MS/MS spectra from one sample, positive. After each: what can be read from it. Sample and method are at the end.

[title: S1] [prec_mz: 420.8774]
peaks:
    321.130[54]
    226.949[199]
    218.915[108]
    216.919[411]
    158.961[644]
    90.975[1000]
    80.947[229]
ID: Reads as inorganic or metal-containing ion. It comes off at 656 s.

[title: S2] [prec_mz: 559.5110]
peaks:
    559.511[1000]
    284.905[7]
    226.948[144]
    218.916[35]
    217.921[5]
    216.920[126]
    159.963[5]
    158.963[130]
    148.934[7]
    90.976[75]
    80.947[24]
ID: Reads as inorganic or metal-containing ion. It comes off at 684 s.

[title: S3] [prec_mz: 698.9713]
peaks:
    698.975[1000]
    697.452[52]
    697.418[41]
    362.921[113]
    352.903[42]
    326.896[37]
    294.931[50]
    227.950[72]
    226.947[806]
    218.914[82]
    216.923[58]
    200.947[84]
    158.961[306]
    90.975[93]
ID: Reads as inorganic or metal-containing ion. It comes off at 594 s.

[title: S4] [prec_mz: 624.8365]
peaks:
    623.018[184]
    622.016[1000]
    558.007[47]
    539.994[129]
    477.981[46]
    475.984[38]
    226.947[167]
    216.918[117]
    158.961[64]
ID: Reads as inorganic or metal-containing ion. It comes off at 634 s.

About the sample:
Source given for the study: Marine Sediment
Instrument: impact
Material: marine reef sediment
Method: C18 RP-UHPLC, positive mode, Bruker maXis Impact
Extract: 50% methanol
Title: SEED Sediment Samples Dec 2018
